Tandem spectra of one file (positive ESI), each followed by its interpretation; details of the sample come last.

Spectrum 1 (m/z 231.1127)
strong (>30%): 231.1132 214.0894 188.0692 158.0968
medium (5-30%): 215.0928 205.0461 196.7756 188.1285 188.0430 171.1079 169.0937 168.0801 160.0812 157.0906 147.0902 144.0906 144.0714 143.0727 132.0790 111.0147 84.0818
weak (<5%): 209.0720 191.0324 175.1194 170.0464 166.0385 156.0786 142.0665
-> Likely Tetrahydroharman-3-carboxylic acid, CC1NC(C(=O)O)Cc2c1[nH]c1ccccc21 (C13H14N2O2, [M+H]+). A better scan would help confirm this. Confidence 0.77. Retention 1.9 min.
Structure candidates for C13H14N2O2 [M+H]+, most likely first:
- Tetrahydroharman-3-carboxylic acid, CC1NC(C(=O)O)Cc2c1[nH]c1ccccc21, p=0.77
- other, p=0.23
Peak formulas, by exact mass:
- 143.0727 C10H9N+•
- 158.0968 C11H12N+ (C2H3NO2 lost)
- 168.0801 C12H10N+ (CH5NO2 lost)
- 188.0692 C11H10NO2+ (C2H5N lost)
- 231.1132 C13H15N2O2+ (precursor)

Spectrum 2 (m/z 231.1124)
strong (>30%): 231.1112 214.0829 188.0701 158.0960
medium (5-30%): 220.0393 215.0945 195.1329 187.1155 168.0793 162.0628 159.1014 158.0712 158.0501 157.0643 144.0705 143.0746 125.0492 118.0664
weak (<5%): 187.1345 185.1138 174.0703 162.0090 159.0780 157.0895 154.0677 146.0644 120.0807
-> Likely Tetrahydroharman-3-carboxylic acid, CC1NC(C(=O)O)Cc2c1[nH]c1ccccc21 (C13H14N2O2, [M+H]+). A better scan would help confirm this. Confidence 0.77. Retention 1.9 min.
Structure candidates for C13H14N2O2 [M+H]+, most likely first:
- Tetrahydroharman-3-carboxylic acid, CC1NC(C(=O)O)Cc2c1[nH]c1ccccc21, p=0.77
- other, p=0.23
Peak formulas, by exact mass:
- 157.0643 C11H9O+ (C2H6N2O lost)
- 158.0712 C11H10O+•
- 158.0960 C11H12N+ (C2H3NO2 lost)
- 168.0793 C12H10N+ (CH5NO2 lost)
- 188.0701 C11H10NO2+ (C2H5N lost)
- 231.1112 C13H15N2O2+ (precursor)

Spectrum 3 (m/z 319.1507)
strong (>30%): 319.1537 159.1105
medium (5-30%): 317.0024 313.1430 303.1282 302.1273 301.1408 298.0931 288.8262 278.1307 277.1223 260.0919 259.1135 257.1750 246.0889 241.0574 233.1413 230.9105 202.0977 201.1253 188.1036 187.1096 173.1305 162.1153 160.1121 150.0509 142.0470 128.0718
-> Precursor loses H2O to 301.1408, C5H8O4 to 187.1096. Formula: undetermined. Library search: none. Retention 2.0 min.

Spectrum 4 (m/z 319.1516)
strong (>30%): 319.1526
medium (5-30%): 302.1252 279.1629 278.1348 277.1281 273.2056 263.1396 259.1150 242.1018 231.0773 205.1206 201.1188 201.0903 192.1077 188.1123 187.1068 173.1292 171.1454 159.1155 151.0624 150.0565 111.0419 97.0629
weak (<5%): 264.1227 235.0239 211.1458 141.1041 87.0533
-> Ion formula probably C18H23O5+. The call may need more than this one scan. Retention 2.0 min.

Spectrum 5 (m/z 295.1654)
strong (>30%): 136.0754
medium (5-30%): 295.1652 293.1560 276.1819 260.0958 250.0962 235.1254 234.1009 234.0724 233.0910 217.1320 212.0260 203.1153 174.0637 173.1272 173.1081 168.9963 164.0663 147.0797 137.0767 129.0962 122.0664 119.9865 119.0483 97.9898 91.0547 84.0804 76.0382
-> Ion C15H23N2O4+, likely [M+H]+ of C15H22N2O4; structure open. Class: Carboxylic acids and derivatives. Confidence 0.90. Retention 2.0 min.
Peak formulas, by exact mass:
- 76.0382 C2H6NO2+
- 84.0804 C5H10N+
- 91.0547 C7H7+
- 119.0483 C8H7O+
- 136.0754 C8H10NO+
- 147.0797 C10H11O+
- 173.1272 C8H17N2O2+
- 217.1320 C13H17N2O+ (C2H6O3 lost)
- 233.0910 C12H13N2O3+ (C3H10O lost)
- 295.1652 C15H23N2O4+ (precursor)

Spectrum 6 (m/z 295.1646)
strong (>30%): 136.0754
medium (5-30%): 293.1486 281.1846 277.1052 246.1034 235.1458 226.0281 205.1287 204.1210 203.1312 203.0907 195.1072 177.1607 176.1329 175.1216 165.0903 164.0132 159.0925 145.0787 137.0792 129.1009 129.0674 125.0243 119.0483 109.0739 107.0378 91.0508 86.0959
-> Ion C15H23N2O4+, likely [M+H]+ of C15H22N2O4; structure open. Class: Carboxylic acids and derivatives. A better scan would help confirm this. Confidence 0.86. Retention 2.0 min.
Peak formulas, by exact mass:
- 86.0959 C5H12N+
- 91.0508 C2H7N2O2+
- 119.0483 C8H7O+
- 129.1009 C6H13N2O+
- 136.0754 C8H10NO+
- 165.0903 C10H13O2+
- 175.1216 C11H15N2+

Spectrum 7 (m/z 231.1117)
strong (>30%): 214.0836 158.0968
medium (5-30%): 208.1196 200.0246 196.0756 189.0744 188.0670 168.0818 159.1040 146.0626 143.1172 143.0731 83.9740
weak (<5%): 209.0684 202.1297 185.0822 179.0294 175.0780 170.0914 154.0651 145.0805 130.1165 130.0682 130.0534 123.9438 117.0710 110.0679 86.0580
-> Likely Tetrahydroharman-3-carboxylic acid, CC1NC(C(=O)O)Cc2c1[nH]c1ccccc21 (C13H14N2O2, [M+H]+). A better scan would help confirm this. Confidence 0.80. Retention 1.9 min.
Structure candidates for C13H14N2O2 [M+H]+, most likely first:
- Tetrahydroharman-3-carboxylic acid, CC1NC(C(=O)O)Cc2c1[nH]c1ccccc21, p=0.80
- other, p=0.20
Peak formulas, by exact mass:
- 158.0968 C11H12N+ (C2H3NO2 lost)
- 159.1040 C11H13N+•
- 196.0756 C13H10NO+ (H2O + NH3 lost)

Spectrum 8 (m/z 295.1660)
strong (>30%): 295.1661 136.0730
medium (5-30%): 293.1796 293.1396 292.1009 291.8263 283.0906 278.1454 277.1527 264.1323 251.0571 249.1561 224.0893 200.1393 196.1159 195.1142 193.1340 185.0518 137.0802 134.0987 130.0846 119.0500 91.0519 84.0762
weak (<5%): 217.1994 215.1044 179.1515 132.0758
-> [M+H]+ of C15H22N2O4; a weak lead is H-Tyr-Leu-OH, CC(C)CC(NC(=O)C(N)Cc1ccc(O)cc1)C(=O)O or something close to it. Confidence 0.58. Retention 2.1 min.
Peak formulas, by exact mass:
- 137.0802 C5H13O4+
- 193.1340 C11H17N2O+
- 277.1527 C15H21N2O3+ (H2O lost)
- 295.1661 C15H23N2O4+ (precursor)

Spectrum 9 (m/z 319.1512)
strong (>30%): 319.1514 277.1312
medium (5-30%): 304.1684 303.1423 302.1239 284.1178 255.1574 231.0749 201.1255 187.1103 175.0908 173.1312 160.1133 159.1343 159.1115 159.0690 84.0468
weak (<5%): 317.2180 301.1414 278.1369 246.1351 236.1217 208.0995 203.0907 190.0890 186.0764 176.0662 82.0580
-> Precursor loses NH3 to 302.1239, C5H8O4 to 187.1103. Formula: undetermined. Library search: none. Retention 2.1 min.

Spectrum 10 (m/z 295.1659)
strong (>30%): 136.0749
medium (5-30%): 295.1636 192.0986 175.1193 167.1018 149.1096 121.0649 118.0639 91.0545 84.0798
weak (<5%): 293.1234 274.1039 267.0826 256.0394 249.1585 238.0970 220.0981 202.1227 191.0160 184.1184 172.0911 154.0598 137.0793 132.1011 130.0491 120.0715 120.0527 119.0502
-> [M+H]+ of C15H22N2O4; probably H-Tyr-Leu-OH, CC(C)CC(NC(=O)C(N)Cc1ccc(O)cc1)C(=O)O or a near isomer. Class: Carboxylic acids and derivatives. Confidence 0.88. Retention 2.1 min.
Structure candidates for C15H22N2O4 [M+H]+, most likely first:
- H-Tyr-Leu-OH, CC(C)CC(NC(=O)C(N)Cc1ccc(O)cc1)C(=O)O, p=0.37
- H-Tyr-Ile-OH, CCC(C)C(NC(=O)C(N)Cc1ccc(O)cc1)C(=O)O, p=0.09
- other, p=0.54
Peak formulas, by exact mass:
- 84.0798 C5H10N+
- 91.0545 C7H7+
- 118.0639 C8H8N+
- 121.0649 C8H9O+
- 136.0749 C8H10NO+
- 167.1018 C5H15N2O4+
- 249.1585 C14H21N2O2+ (CH2O2 lost)
- 295.1636 C15H23N2O4+ (precursor)

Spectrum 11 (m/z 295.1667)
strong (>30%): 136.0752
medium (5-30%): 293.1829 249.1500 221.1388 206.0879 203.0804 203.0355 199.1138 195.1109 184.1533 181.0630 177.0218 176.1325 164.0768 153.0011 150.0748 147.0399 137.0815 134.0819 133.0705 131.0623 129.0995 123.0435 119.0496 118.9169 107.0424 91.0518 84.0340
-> Ion formula C15H23N2O4+; adduct and structure open. A better scan would help confirm this. Retention 2.0 min.

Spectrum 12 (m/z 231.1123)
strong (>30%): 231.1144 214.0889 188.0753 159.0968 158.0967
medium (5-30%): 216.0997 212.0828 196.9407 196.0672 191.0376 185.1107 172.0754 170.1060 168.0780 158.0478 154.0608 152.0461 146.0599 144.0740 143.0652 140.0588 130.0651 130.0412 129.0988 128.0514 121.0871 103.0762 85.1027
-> By mass alone: 158.0967 C11H12N+, 130.0651 C9H8N+, 103.0762 C5H11O2+. Formula: undetermined. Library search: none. Retention 1.9 min.

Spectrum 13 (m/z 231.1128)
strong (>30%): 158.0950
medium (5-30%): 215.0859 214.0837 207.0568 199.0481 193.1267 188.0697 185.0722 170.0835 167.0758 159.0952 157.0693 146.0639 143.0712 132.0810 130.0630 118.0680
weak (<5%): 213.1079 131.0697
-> Ion formula C13H15N2O2+; adduct and structure open. A better scan would help confirm this. Retention 1.8 min.

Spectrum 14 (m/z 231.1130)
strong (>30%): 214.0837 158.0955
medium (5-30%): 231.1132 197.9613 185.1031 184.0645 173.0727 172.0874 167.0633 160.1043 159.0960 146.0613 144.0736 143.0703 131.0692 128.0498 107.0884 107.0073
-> Ion formula C13H15N2O2+; adduct and structure open. Retention 1.8 min.

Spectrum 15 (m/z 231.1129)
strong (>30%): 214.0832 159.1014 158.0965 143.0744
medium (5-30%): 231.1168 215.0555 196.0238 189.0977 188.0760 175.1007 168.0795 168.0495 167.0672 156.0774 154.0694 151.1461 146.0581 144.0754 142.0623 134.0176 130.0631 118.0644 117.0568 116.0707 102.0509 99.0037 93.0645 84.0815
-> [M+H]+ of C13H14N2O2; probably Tetrahydroharman-3-carboxylic acid, CC1NC(C(=O)O)Cc2c1[nH]c1ccccc21 or a near isomer. Retention 1.8 min.

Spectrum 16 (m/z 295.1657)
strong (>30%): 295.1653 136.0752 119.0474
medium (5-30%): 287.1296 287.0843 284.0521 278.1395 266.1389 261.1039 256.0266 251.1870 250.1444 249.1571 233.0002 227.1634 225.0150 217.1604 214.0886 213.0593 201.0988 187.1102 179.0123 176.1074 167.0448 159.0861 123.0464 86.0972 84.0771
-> Ion C15H23N2O4+, likely [M+H]+ of C15H22N2O4; structure open. Confidence 0.80. Retention 1.8 min.
Structure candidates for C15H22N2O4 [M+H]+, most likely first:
- CCCCC(NC(=O)C(N)Cc1ccc(O)cc1)C(=O)O, p=0.05
- H-Tyr-Leu-OH, CC(C)CC(NC(=O)C(N)Cc1ccc(O)cc1)C(=O)O, p=0.03
- H-Tyr-Ile-OH, CCC(C)C(NC(=O)C(N)Cc1ccc(O)cc1)C(=O)O, p=0.03
- other, p=0.89
Peak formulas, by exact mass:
- 86.0972 C5H12N+
- 136.0752 C8H10NO+
- 167.0448 C7H7N2O3+
- 176.1074 C11H14NO+
- 187.1102 C13H15O+
- 227.1634 C13H23O3+ (C2N2O lost)
- 250.1444 C14H20NO3+ (CH3NO lost)
- 266.1389 C14H20NO4+ (CH3N lost)
- 278.1395 C15H20NO4+ (NH3 lost)
- 295.1653 C15H23N2O4+ (precursor)

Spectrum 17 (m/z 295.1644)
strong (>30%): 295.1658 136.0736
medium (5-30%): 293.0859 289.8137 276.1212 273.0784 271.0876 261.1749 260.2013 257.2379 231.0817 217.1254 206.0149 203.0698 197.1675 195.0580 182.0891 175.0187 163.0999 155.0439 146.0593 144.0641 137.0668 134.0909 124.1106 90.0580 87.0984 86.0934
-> Ion formula C15H23N2O4+; adduct and structure open. A better scan would help confirm this. Retention 1.8 min.

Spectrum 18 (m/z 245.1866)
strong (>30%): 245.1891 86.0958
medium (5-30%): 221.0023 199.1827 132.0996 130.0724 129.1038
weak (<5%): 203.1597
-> [M+H]+ of C12H24N2O3; a weak lead is Leucylleucine, CC(C)CC(N)C(=O)NC(CC(C)C)C(=O)O or something close to it. Class: Carboxylic acids and derivatives. Confidence 0.54. Retention 1.8 min.
Structure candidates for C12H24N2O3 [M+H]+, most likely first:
- Leucylleucine, CC(C)CC(N)C(=O)NC(CC(C)C)C(=O)O, p=0.54
- H-Leu-Ile-OH, CCC(C)C(NC(=O)C(N)CC(C)C)C(=O)O, p=0.05
- H-Ile-Leu-OH, CCC(C)C(N)C(=O)NC(CC(C)C)C(=O)O, p=0.04
- Isoleucylisoleucine, CCC(C)C(N)C(=O)NC(C(=O)O)C(C)CC, p=0.03
- other, p=0.34
Peak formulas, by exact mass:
- 86.0958 C5H12N+

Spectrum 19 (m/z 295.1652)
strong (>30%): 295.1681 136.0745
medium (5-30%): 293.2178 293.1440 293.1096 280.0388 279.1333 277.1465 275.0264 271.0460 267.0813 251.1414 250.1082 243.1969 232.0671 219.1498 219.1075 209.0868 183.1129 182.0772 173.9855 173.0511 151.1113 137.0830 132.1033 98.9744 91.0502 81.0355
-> Formula candidates: C15H23N2O4+, score 0.19. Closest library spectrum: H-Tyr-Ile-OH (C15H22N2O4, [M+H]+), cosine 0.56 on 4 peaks; too weak to name it. Retention 1.8 min.

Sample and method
Species: Homo sapiens
Acquired on: maXis
Study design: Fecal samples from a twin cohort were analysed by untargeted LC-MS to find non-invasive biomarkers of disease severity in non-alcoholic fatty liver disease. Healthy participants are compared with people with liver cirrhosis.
Sample: clinical group: liver cirrhosis; material: feces; method: reverse phase C18, ESI positive, maXis II; extract: methanol-water (1:1)
Project: twin study
MassIVE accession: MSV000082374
